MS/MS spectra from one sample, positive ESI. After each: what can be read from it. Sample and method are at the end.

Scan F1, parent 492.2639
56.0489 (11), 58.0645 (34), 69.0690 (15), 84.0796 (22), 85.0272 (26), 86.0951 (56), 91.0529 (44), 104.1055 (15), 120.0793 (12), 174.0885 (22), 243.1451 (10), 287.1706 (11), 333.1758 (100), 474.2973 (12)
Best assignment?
Small ions: 69.0690 C5H9+, 58.0645 C3H8N+, 56.0489 C3H6N+. Observed at 5.7 min.

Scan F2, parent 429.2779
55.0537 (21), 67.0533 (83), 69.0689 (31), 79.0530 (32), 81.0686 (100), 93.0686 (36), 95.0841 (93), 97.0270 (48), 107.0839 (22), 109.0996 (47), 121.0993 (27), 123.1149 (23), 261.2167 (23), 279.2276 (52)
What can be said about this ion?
Small ions: 69.0689 C5H9+, 55.0537 C4H7+. Observed at 5.9 min.

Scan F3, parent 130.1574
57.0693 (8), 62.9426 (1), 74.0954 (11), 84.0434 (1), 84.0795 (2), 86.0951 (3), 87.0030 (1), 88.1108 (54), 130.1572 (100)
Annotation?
Losses from the precursor: C3H6 to 88.1108, C4H8 to 74.0954. Small ions: 57.0693 C4H9+. Observed at 5.8 min.

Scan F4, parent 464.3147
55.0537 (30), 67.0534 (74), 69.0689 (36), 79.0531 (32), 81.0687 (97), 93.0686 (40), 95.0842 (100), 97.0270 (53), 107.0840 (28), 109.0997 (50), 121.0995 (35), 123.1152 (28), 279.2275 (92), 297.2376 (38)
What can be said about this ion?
Small ions: 69.0689 C5H9+, 67.0534 C5H7+, 55.0537 C4H7+. Observed at 5.9 min.

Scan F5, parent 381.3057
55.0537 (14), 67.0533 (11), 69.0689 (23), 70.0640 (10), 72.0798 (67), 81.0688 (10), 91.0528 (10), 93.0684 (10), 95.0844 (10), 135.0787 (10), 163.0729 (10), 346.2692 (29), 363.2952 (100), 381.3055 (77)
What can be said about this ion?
Losses from the precursor: H2O to 363.2952, H2O + NH3 to 346.2692. Small ions: 72.0798 C4H10N+, 69.0689 C5H9+, 55.0537 C4H7+. Observed at 5.7 min.

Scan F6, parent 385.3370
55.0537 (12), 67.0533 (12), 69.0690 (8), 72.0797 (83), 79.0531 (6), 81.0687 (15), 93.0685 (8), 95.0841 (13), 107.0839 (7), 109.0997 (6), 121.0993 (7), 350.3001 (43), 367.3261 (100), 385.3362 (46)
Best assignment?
Losses from the precursor: H2O to 367.3261, H2O + NH3 to 350.3001. Small ions: 72.0797 C4H10N+, 69.0690 C5H9+, 55.0537 C4H7+. Observed at 5.8 min.

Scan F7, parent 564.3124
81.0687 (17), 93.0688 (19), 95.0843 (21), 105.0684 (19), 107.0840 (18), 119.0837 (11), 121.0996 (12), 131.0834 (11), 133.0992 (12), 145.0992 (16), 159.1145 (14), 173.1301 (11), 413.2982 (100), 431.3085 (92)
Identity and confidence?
No annotation. Observed at 5.8 min.

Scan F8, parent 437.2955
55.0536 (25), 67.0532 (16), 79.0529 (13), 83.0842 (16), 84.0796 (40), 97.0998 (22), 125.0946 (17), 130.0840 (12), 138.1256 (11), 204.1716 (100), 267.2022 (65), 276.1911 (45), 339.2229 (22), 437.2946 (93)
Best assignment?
Small ions: 55.0536 C4H7+. Observed at 5.8 min.

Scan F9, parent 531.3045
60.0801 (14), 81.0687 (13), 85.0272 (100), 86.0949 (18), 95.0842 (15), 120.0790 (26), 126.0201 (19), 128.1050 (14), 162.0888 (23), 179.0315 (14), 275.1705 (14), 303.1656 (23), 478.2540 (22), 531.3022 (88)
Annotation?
Candidate ion formulas, none certain: C24H43N4O9+ (69% of fragment height). Small ions: 60.0801 C3H10N+. Observed at 5.8 min.

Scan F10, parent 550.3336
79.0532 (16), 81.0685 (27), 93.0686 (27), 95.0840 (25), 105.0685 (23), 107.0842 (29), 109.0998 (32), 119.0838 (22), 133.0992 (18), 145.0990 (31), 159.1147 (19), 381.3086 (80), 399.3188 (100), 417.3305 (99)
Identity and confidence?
Best ion formula, uncertain: C27H50NO8S+. The selected precursor is its M+2 isotope peak. Observed at 5.9 min.

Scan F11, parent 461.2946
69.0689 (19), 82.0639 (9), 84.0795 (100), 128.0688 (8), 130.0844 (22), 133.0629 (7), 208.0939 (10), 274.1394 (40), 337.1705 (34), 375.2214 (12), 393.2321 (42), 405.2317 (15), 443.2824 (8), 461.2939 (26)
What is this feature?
Losses from the precursor: C4H8 to 405.2317, C5H8 to 393.2321. Small ions: 69.0689 C5H9+. Observed at 5.7 min.

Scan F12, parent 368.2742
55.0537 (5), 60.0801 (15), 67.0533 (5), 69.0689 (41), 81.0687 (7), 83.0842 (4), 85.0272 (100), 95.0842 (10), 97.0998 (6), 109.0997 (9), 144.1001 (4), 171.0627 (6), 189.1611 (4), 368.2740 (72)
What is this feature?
Small ions: 69.0689 C5H9+, 67.0533 C5H7+, 60.0801 C3H10N+. Observed at 5.9 min.

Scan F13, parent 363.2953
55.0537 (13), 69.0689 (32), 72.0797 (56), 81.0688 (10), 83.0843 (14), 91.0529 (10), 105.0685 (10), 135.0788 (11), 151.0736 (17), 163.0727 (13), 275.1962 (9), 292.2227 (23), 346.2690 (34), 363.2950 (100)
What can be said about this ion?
Losses from the precursor: NH3 to 346.2690. Small ions: 72.0797 C4H10N+, 69.0689 C5H9+, 55.0537 C4H7+. Observed at 5.8 min.

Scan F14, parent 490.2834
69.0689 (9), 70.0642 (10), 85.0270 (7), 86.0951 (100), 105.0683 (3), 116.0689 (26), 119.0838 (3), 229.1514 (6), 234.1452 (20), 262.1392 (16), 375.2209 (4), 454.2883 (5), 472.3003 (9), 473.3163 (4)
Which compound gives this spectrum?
Small ions: 70.0642 C4H8N+, 69.0689 C5H9+. Observed at 5.8 min.

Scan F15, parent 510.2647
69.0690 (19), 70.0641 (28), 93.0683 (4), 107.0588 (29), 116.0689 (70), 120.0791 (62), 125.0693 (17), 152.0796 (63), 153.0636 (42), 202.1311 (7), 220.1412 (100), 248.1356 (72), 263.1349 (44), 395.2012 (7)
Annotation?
Small ions: 70.0641 C4H8N+, 69.0690 C5H9+. Observed at 5.8 min.

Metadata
Organism: Mus musculus
Mass spectrometer: Q Exactive
Material: feces
Method: Q Exactive
Strain: C57BL/6J
Study: Hyperglycemic Gut Antibiotic Resilience
